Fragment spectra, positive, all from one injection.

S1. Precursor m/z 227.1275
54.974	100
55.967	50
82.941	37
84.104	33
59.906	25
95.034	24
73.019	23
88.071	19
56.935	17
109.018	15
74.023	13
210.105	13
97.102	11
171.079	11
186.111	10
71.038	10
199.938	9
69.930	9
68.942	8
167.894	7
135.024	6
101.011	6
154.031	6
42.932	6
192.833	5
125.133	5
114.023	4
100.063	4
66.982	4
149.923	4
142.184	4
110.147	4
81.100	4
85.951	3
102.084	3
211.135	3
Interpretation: Ion formula C12H19O4+; adduct and structure open. This scan alone may not settle the call. Much of the strong signal is not assigned to this ion. RT 56.3 min.

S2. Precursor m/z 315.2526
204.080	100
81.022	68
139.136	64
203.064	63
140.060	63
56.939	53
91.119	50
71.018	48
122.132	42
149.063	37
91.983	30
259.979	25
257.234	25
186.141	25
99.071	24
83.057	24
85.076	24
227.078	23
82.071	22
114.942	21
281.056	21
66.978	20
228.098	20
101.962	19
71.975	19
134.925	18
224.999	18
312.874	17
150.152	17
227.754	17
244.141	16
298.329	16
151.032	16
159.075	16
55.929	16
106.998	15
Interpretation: Tentative composition C18H35O4+. This scan alone may not settle the call. Much of the strong signal is not assigned to this ion. RT 56.3 min.

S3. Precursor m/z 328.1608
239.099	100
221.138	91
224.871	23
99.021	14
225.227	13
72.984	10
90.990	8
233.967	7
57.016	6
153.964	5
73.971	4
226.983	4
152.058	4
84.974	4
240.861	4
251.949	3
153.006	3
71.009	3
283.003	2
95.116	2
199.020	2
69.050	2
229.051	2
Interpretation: Formula candidates: C12H26NO9+ (score 0.09, explains 35%). RT 56.3 min.

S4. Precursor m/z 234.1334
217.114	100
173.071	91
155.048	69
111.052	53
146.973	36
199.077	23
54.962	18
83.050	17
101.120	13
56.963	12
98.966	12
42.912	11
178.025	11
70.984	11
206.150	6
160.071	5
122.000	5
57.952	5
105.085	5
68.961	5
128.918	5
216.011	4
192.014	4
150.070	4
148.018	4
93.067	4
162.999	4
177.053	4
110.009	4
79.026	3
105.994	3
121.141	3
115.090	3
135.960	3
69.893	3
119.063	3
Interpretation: Tentative composition C10H20NO5+. This scan alone may not settle the call. Much of the strong signal is not assigned to this ion. RT 56.3 min.

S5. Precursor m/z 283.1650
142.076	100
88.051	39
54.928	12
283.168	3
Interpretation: Tentative composition C14H23N2O4+. This scan alone may not settle the call. Much of the strong signal is not assigned to this ion. RT 56.3 min.

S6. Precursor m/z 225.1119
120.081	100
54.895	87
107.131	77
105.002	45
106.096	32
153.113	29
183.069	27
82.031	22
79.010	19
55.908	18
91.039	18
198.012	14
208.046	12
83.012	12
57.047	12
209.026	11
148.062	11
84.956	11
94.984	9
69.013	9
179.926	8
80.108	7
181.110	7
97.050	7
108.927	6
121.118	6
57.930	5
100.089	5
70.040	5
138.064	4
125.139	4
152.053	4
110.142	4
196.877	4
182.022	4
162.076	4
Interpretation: No confident match or formula. RT 56.3 min.

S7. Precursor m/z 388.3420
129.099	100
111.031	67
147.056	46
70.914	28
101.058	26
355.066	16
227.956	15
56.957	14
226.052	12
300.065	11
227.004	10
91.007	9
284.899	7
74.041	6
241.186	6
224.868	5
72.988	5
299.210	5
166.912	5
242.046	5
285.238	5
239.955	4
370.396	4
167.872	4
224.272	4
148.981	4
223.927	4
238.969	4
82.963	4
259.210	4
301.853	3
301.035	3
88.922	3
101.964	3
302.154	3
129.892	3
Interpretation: Tentative composition C22H46NO4+. This scan alone may not settle the call. RT 56.3 min.

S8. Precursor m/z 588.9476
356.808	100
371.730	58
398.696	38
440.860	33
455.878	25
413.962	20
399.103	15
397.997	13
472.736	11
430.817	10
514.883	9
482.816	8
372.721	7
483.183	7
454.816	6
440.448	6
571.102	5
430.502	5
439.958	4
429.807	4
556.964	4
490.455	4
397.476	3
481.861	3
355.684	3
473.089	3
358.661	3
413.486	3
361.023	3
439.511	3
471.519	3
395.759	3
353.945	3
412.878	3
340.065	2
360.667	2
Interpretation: Likely inorganic or metal-containing ion. RT 56.3 min.

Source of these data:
Sample origin: Homo sapiens
Acquired on: Orbitrap Eclipse
Study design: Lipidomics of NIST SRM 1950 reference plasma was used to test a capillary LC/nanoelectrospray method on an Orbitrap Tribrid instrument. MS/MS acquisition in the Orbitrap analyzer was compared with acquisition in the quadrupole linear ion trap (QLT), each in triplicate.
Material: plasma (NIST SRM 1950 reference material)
Method: MS/MS in quadrupole linear ion trap
Study: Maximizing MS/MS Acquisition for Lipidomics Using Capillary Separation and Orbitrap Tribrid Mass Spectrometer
Keywords: lipidomics, nanoLC, tribrid instrument
Accession: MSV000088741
